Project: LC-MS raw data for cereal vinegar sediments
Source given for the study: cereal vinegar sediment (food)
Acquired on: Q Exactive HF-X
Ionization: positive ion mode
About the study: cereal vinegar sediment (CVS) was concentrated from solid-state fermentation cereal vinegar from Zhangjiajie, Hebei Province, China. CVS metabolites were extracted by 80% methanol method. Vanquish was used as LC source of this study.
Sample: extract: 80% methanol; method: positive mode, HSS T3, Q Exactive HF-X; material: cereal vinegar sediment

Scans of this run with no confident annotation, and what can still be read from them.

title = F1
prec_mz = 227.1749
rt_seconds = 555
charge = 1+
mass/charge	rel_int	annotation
70.0659	121	C4H8N+ (loss of C8H15NO2)
81.0342	173	C5H5O+ (loss of C7H18N2O)
86.0972	743	C5H12N+ (loss of C7H11NO2)
116.0714	106	C5H10NO2+ (loss of C7H13N)
154.0868	1000	C8H12NO2+ (loss of C4H11N)
167.0702	79
182.0971	86
199.0747	96
199.0879	106
227.1771	185	C12H23N2O2+ (precursor)
END
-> Tentative composition C12H23N2O2+.
Structure candidates for C12H22N2O2 [M+H]+, most likely first: 14% Cyclo-(Leu-Ile), CCC(C)C1N=C(O)C(CC(C)C)N=C1O; 86% not listed

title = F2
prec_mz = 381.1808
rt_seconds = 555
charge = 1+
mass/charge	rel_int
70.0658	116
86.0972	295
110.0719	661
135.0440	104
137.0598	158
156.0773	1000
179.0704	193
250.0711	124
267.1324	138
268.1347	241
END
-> Small ions: 156.0773 C6H10N3O2+, 110.0719 C5H8N3+, 86.0972 C5H12N+, 70.0658 C4H8N+. Commonly read as 110.0719 (histidine immonium), 86.0972 (leucine or isoleucine immonium), though other structures fit. No formula scored well. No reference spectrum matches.

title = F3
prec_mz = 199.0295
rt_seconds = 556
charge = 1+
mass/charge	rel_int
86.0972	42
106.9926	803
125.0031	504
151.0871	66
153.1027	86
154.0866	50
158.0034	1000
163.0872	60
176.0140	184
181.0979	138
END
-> No formula scored well. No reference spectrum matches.

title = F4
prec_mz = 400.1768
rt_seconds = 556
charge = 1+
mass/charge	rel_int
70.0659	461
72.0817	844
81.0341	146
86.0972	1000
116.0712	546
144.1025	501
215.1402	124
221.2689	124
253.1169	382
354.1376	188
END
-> Losses from the precursor: C2H6O to 354.1376. Small ions: 144.1025 C7H14NO2+, 116.0712 C5H10NO2+, 86.0972 C5H12N+, 81.0341 C5H5O+, 72.0817 C4H10N+, 70.0659 C4H8N+. Commonly read as 86.0972 (leucine or isoleucine immonium), 70.0659 (proline immonium), though other structures fit. No formula scored well. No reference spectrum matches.

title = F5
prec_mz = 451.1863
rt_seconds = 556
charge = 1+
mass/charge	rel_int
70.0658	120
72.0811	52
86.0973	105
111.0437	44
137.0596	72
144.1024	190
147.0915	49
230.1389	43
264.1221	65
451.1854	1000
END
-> Small ions: 144.1024 C7H14NO2+, 86.0973 C5H12N+, 72.0811 C4H10N+, 70.0658 C4H8N+. Commonly read as 86.0973 (leucine or isoleucine immonium), 70.0658 (proline immonium), though other structures fit. No formula scored well. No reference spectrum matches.

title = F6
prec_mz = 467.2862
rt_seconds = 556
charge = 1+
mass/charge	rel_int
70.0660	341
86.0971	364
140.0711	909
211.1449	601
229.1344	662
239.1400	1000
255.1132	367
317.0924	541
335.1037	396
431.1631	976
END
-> Small ions: 140.0711 C7H10NO2+, 86.0971 C5H12N+, 70.0660 C4H8N+. Commonly read as 86.0971 (leucine or isoleucine immonium), 70.0660 (proline immonium), though other structures fit. No formula scored well. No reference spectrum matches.

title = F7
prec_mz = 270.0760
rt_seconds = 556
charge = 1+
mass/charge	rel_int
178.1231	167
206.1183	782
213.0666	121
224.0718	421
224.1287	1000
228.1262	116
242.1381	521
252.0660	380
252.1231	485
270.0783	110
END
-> Losses from the precursor: H2O to 252.0660, CH2O2 to 224.0718. No formula scored well. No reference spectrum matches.

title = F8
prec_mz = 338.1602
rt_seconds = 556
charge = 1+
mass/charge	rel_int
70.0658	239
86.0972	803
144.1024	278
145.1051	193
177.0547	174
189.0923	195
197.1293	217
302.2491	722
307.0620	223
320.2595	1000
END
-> Small ions: 144.1024 C7H14NO2+, 86.0972 C5H12N+, 70.0658 C4H8N+. Commonly read as 86.0972 (leucine or isoleucine immonium), 70.0658 (proline immonium), though other structures fit. No formula scored well. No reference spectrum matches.

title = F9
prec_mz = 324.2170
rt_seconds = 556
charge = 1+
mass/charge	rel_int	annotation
70.0659	300	C4H8N+
86.0972	510	C5H12N+
125.0238	200	C6H5O3+ (loss of C12H25NO)
132.1022	222	C6H14NO2+ (loss of C12H16O2)
154.0868	799	C8H12NO2+ (loss of C10H18O2)
165.1030	316
261.1344	1000
279.0658	322
281.0831	205
307.0610	570
END
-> The ion is C18H30NO4+. Likely class: Carboxylic acids and derivatives.

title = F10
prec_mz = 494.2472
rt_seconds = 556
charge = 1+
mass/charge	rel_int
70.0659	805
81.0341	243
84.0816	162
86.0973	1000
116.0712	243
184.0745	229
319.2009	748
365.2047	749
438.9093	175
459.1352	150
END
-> Small ions: 116.0712 C5H10NO2+, 86.0973 C5H12N+, 84.0816 C5H10N+, 81.0341 C5H5O+, 70.0659 C4H8N+. Commonly read as 84.0816 (lysine or pipecolate immonium), 70.0659 (proline immonium), though other structures fit. No formula scored well. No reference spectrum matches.

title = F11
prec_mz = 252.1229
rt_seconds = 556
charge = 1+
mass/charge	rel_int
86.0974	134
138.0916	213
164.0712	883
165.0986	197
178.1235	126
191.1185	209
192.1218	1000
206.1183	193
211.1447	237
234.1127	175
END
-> Likely formula C13H17NO4 ([M+H]+, ion C13H18NO4+).

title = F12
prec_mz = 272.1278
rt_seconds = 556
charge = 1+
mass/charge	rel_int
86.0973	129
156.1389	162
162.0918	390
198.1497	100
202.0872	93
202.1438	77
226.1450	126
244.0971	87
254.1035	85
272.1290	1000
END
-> Tentative composition C16H18NO3+.

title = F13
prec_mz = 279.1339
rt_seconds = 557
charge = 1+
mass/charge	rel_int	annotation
70.0660	246	C4H8N+
86.0972	151	C5H12N+ (loss of C9H7NO4)
123.0811	187	C8H11O+ (loss of C6H8N2O3)
151.0759	162	C9H11O2+ (loss of C5H8N2O2)
175.0753	229	C11H11O2+ (loss of C3H8N2O2)
208.0613	155	C10H10NO4+ (loss of C4H9N)
219.0653	186	C12H11O4+ (loss of C2H8N2)
231.1137	1000	C13H15N2O2+ (loss of CH4O2)
234.1135	161	C13H16NO3+ (loss of CH3NO)
261.0407	238
END
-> Likely formula C14H18N2O4 ([M+H]+, ion C14H19N2O4+).

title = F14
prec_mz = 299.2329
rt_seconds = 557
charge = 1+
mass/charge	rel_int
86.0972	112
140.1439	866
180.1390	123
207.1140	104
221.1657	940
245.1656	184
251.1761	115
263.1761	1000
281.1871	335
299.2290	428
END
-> Small ions: 140.1439 C9H18N+, 86.0972 C5H12N+. No formula scored well. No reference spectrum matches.

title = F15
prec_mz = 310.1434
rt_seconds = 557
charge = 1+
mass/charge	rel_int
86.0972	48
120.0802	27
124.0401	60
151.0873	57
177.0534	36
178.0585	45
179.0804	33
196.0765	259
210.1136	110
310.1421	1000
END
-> Formula candidates: C19H20NO3+ (52% of fragment height). Assuming C19H20NO3+: fragment formulas: 210.1136 C11H16NO3+, 196.0765 C13H10NO+, 124.0401 C6H6NO2+, 86.0972 C5H12N+. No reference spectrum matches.
